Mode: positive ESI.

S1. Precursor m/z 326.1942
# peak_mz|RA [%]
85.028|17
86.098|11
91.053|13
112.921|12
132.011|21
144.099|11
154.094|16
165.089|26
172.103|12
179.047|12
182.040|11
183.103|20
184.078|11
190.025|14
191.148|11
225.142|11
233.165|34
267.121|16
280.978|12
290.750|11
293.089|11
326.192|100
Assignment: Best ion formula, uncertain: C17H28NO5+. The call may need more than this one scan. Observed at 5.5 min.

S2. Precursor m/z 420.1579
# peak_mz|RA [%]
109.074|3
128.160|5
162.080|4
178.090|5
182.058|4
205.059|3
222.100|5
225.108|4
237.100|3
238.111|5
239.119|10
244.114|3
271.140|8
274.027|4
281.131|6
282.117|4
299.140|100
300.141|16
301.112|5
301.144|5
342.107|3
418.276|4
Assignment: Candidate ion formulas, none certain: C20H26N3O5S+ (88% of fragment height). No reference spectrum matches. Observed at 5.3 min.

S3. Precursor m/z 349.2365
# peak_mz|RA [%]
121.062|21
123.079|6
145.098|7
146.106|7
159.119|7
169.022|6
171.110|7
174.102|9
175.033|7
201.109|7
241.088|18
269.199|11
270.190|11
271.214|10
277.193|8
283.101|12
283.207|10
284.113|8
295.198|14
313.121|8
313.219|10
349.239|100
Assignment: No confident formula. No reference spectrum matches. Observed at 5.5 min.

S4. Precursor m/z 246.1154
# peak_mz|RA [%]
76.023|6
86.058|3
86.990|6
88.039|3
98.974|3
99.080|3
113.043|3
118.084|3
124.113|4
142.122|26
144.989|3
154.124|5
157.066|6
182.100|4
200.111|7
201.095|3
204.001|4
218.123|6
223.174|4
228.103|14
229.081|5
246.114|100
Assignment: Mass differences fit H2O to 228.103, CH2O2 + H2O to 182.100. Candidate ion formulas, none certain: C11H20NO3S+ (38% of fragment height). Top candidate: [M+H]+ of C11H19NO3S. If C11H20NO3S+: assigned ions: 228.103 C11H18NO2S+, 157.066 C8H13OS+, 142.122 C8H16NO+, 124.113 C8H14N+, 99.080 C6H11O+, 88.039 C3H6NO2+, 86.990 C3H3OS+. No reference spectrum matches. Observed at 5.4 min.

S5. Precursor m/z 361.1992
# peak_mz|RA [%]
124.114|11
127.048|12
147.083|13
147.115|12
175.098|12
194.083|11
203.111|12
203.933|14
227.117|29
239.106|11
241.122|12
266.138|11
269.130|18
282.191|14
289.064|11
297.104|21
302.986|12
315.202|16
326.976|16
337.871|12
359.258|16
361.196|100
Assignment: Composition C21H29O5+; not identified further. A better scan would help confirm this. Some main peaks are unassigned, so the spectrum may be mixed. Observed at 5.8 min.

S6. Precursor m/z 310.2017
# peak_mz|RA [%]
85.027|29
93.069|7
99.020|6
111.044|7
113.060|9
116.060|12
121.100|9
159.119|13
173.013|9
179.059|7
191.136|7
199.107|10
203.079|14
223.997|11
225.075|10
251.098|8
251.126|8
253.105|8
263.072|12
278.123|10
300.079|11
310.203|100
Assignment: Mass differences fit C3H9N to 251.126. Low-mass fragments fit 113.060 C6H9O2+, 111.044 C6H7O2+, 93.069 C7H9+. No confident formula. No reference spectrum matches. Observed at 5.4 min.

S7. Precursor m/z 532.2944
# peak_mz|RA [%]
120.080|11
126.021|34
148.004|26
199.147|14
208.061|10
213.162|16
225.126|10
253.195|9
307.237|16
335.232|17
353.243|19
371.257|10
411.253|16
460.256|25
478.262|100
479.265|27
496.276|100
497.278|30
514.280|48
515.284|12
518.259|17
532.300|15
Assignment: Tentatively CC(CC(O)C(=O)NCCS(=O)(=O)O)C1CCC2C3C(O)CC4CC(O)CCC4(C)C3CC(O)C12C or a related isomer (C26H45NO8S, [M+H]+). Class: Steroids and steroid derivatives. Observed at 5.5 min.
Possible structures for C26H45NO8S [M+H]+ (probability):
CC(CC(O)C(=O)NCCS(=O)(=O)O)C1CCC2C3C(O)CC4CC(O)CCC4(C)C3CC(O)C12C: 21%
CC(CC(O)C(=O)NCCS(=O)(=O)O)C1CC(O)C2C3C(O)CC4CC(O)CCC4(C)C3CCC12C: 3%
not listed: 76%
Peaks:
120.080 C8H10N+
126.021 C2H8NO3S+
148.004 C4H6NO3S+
199.147 C15H19+
208.061 C7H14NO4S+
213.162 C16H21+
225.126 C16H17O+
335.232 C24H31O+ loss of C2H15NO7S
353.243 C24H33O2+ loss of C2H13NO6S
411.253 C23H39O4S+ loss of C3H7NO4
478.262 C26H40NO5S+ loss of 3 H2O
514.280 C26H44NO7S+ loss of H2O

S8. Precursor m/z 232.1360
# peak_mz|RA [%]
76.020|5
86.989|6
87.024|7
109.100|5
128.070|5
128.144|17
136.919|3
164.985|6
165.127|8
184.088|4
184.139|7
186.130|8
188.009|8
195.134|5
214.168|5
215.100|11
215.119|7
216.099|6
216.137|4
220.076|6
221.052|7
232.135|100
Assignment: Mass differences fit CH2O2 to 186.130. No confident formula. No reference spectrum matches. Observed at 5.5 min.

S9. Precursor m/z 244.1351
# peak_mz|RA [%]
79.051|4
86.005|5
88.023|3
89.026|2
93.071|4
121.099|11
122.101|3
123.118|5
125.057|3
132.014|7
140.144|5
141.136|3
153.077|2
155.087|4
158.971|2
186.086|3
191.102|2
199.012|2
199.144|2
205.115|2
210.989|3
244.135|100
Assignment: Low-mass fragments fit 140.144 C9H18N+. No confident formula. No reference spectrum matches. Observed at 5.8 min.

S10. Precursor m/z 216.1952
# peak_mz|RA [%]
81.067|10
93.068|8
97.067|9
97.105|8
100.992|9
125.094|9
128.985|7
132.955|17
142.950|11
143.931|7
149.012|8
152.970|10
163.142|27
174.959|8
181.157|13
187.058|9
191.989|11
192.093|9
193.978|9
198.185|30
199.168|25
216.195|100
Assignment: Composition C12H26NO2+; not identified further. Observed at 5.6 min.

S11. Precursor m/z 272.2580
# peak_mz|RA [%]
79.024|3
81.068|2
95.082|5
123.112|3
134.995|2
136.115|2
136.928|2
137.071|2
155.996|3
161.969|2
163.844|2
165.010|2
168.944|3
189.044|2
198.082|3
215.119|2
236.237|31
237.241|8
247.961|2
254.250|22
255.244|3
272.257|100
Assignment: Likely formula C16H33NO2 ([M+H]+, ion C16H34NO2+). Observed at 5.6 min.

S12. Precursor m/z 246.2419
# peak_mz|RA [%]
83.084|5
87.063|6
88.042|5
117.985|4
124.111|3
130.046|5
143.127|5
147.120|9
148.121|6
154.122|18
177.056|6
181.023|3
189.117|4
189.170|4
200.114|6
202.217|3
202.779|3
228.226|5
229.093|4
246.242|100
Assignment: No confident formula. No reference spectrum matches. Observed at 5.9 min.

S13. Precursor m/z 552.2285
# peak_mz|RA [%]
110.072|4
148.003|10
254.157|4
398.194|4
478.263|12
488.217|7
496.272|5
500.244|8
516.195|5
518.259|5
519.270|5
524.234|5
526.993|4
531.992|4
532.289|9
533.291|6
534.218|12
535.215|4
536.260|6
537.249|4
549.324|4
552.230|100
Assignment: Mass differences fit H2O to 534.218, CO to 524.234. No confident formula. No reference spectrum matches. Observed at 5.5 min.

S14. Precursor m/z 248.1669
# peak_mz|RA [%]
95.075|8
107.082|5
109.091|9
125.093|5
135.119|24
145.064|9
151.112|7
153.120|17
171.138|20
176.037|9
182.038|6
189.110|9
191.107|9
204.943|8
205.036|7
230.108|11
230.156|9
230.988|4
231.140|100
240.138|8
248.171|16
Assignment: Best ion formula, uncertain: C12H26NO2S+. A better scan would help confirm this. Observed at 5.7 min.
Peaks:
151.112 C10H15O+ loss of C2H11NOS
230.156 C12H24NOS+ loss of H2O
231.140 C12H23O2S+ loss of NH3

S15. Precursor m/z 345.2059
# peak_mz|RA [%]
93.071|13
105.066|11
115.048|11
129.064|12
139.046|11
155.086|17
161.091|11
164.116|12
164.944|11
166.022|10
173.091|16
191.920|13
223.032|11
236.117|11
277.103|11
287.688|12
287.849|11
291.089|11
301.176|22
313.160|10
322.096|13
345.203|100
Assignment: Best ion formula, uncertain: C21H29O4+. Some main peaks are unassigned, so the spectrum may be mixed. Observed at 5.8 min.

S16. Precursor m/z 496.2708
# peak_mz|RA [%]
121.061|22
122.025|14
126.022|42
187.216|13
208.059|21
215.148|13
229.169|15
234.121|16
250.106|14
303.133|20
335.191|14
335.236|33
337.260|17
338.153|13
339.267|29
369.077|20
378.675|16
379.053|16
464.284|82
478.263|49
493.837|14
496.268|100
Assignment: Best ion formula, uncertain: C26H42NO6S+. Observed at 5.6 min.

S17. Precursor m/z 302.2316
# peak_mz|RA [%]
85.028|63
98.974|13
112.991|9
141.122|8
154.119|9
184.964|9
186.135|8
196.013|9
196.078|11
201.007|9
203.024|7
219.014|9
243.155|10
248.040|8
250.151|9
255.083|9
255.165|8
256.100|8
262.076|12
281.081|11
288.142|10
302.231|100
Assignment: Best ion formula, uncertain: C16H32NO4+. Observed at 5.8 min.

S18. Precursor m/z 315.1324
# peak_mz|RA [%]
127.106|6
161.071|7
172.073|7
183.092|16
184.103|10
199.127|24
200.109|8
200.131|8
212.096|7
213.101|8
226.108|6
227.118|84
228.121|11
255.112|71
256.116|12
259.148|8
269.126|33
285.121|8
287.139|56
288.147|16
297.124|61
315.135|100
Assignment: Tentatively C=CC1=C(C)C(=O)NC1=Cc1[nH]c(C=O)c(CCC(=O)O)c1C or a related isomer (C17H18N2O4, [M+H]+). Observed at 5.3 min.
Possible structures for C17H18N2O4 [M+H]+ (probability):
C=CC1=C(C)C(=O)NC1=Cc1[nH]c(C=O)c(CCC(=O)O)c1C: 22%
C=CC1=C(C)C(=Cc2[nH]c(C=O)c(CCC(=O)O)c2C)NC1=O: 22%
not listed: 56%
Peaks:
161.071 C9H9N2O+ loss of C8H10O3
183.092 C12H11N2+ loss of C5H8O4
213.101 C13H13N2O+ loss of C4H6O3
227.118 C14H15N2O+ loss of C3H4O3
255.112 C15H15N2O2+ loss of C2H4O2
269.126 C16H17N2O2+ loss of CH2O2
285.121 C16H17N2O3+ loss of CH2O
287.139 C16H19N2O3+ loss of CO
315.135 precursor

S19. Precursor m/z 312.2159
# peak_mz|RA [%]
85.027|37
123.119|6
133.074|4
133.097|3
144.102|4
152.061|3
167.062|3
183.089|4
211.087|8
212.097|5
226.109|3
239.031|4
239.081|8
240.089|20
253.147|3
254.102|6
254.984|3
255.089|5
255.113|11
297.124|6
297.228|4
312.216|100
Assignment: Best ion formula, uncertain: C17H30NO4+. Observed at 5.5 min.

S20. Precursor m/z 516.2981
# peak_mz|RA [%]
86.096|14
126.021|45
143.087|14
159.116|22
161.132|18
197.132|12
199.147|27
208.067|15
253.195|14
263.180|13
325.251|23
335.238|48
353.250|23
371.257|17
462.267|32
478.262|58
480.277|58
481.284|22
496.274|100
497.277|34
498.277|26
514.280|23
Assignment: Composition C26H46NO7S+; not identified further. Class: Steroids and steroid derivatives. Observed at 5.5 min.
Peaks:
86.096 C5H12N+
126.021 C2H8NO3S+
143.087 C8H15S+
159.116 C12H15+
161.132 C12H17+
197.132 C15H17+
199.147 C15H19+
325.251 C23H33O+ loss of C3H13NO6S
462.267 C26H40NO4S+ loss of 3 H2O
480.277 C26H42NO5S+ loss of 2 H2O

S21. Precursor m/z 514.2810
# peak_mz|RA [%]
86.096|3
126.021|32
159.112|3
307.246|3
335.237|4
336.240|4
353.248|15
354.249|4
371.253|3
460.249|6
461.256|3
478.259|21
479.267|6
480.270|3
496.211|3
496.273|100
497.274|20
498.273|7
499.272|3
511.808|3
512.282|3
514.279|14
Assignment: Likely formula C26H43NO7S ([M+H]+, ion C26H44NO7S+). Observed at 5.5 min.
Possible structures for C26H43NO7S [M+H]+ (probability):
CC(CCC(=O)NCCS(=O)(=O)O)C1CCC2C3C(=O)C(O)C4CC(O)CCC4(C)C3CCC12C (in silico): 11%
7-oxo-taurodeoxycholate, CC(CCC(=O)NCCS(=O)(=O)O)C1CCC2C3C(=O)CC4CC(O)CCC4(C)C3CC(O)C12C: 9%
not listed: 80%
Peaks:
126.021 C2H8NO3S+
460.249 C26H38NO4S+ loss of 3 H2O
478.259 C26H40NO5S+ loss of 2 H2O
496.273 C26H42NO6S+ loss of H2O
514.279 precursor

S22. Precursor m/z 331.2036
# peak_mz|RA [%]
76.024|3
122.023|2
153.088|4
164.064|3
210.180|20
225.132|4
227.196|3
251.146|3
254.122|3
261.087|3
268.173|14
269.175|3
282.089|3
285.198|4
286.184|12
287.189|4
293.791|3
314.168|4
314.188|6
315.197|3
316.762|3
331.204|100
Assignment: Composition C16H31N2O3S+; not identified further. A better scan would help confirm this. Observed at 5.3 min.

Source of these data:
Species: Mus musculus
MS platform: Bruker impact HD (Q-TOF)
Study design: Maternal and fetal metabolites of pregnant mice at embryonic day 16.5 were profiled by LC-MS.
Time: embryonic day 16.5
Title: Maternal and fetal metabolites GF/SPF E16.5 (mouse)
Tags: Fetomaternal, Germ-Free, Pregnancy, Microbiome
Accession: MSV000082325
